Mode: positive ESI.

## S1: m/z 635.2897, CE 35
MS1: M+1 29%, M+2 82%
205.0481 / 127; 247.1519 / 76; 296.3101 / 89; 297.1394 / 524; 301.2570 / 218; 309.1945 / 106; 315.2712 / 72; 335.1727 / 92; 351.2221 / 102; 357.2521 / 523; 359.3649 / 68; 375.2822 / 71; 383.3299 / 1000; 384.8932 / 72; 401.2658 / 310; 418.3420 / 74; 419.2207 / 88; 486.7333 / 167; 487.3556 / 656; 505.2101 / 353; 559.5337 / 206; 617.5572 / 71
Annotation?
Candidate ion formulas, none certain: C27H53KN2O8PS+ 0.09. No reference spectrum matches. It comes off at 67.6 min.

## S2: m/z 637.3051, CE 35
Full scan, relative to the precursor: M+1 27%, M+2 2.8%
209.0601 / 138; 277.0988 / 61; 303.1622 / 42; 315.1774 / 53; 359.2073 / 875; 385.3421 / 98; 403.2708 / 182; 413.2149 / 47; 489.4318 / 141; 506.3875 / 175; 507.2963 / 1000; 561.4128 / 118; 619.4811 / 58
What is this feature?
Candidate ion formulas, none certain: C23H50N4O14P+ 0.58. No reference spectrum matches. It comes off at 67.6 min.

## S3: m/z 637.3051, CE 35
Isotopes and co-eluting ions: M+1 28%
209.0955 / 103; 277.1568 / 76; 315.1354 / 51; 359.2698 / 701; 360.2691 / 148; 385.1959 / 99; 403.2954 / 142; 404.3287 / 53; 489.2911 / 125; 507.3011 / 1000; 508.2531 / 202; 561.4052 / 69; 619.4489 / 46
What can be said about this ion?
Candidate ion formulas, none certain: C28H46N4NaO11+ 0.08. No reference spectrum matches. It comes off at 67.6 min.

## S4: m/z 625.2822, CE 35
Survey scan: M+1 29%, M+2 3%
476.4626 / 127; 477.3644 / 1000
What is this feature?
Candidate ion formulas, none certain: C26H50N4O7PS2+ 0.11. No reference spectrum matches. It comes off at 67.7 min.

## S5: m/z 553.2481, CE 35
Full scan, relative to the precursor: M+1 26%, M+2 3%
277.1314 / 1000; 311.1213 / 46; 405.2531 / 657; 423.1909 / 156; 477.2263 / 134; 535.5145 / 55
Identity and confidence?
Candidate ion formulas, none certain: C29H37N4O5S+ 0.09. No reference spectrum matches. It comes off at 69.0 min.

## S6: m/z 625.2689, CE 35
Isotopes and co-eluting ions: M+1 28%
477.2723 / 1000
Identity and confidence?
Candidate ion formulas, none certain: C35H40F3N2O3S+ 0.35. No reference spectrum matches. It comes off at 69.2 min.

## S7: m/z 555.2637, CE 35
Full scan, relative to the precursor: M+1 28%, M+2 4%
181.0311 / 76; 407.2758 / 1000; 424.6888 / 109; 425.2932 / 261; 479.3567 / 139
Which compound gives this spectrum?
Candidate ion formulas, none certain: C29H39N4O5S+ 0.11. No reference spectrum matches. It comes off at 69.4 min.

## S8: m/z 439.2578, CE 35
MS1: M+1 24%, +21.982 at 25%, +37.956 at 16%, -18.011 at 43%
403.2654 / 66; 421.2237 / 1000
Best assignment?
Candidate ion formulas, none certain: C26H35N2O4+ 0.16. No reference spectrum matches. It comes off at 69.6 min.

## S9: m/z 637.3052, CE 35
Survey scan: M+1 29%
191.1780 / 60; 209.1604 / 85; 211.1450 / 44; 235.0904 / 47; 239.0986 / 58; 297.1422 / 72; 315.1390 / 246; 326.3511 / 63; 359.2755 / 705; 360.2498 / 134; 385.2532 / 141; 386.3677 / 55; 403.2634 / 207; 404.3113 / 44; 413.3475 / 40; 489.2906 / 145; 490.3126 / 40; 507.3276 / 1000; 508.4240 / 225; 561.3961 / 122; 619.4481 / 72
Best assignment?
Candidate ion formulas, none certain: C27H50N4O9PS+ 0.15. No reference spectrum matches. It comes off at 69.7 min.

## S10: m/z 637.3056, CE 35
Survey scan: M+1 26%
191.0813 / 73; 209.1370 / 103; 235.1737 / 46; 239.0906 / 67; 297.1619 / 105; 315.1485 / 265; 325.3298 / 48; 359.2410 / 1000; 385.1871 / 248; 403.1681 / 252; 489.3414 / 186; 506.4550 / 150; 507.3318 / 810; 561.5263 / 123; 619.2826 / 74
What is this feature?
Candidate ion formulas, none certain: C37H44F3N2O2S+ 0.20. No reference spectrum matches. It comes off at 69.8 min.

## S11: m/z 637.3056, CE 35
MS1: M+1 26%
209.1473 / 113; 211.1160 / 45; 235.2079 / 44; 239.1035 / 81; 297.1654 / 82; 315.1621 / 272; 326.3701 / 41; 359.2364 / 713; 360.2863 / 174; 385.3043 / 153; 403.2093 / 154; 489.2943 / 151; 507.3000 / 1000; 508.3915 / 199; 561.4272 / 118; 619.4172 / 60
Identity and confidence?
Candidate ion formulas, none certain: C37H44F3N2O2S+ 0.20. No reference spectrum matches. It comes off at 69.8 min.

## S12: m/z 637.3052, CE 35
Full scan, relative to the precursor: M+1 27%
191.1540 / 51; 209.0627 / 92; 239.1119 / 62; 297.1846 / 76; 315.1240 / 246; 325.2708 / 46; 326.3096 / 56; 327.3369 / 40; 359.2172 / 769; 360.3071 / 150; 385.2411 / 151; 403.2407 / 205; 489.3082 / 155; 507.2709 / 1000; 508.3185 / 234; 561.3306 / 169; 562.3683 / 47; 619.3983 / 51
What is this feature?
Candidate ion formulas, none certain: C37H44F3N2O2S+ 0.17. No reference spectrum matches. It comes off at 69.9 min.

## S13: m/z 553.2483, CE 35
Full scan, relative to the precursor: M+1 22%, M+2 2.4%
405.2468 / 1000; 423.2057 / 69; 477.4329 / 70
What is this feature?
Candidate ion formulas, none certain: C28H43O7P2+ 0.48. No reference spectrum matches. It comes off at 70.0 min.

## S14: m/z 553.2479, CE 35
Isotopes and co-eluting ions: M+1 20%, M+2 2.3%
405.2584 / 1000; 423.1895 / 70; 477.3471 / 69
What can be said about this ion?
Candidate ion formulas, none certain: C29H37N4O5S+ 0.10. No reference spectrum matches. It comes off at 70.1 min.

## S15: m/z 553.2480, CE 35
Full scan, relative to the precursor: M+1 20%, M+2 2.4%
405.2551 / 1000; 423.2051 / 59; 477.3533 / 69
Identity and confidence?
Candidate ion formulas, none certain: C29H37N4O5S+ 0.11. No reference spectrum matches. It comes off at 70.2 min.

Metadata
Listed for the study as a whole: Petroselinum crispum, blank sample
MS platform: LTQ-FT (Thermo Fisher Scientific)
Run details: tissue: root; cultivar: Paramount; organism: Petroselinum crispum; treatment: cultivation shelf grown, 15N labeled
Title: LC-MS analysis of parsley
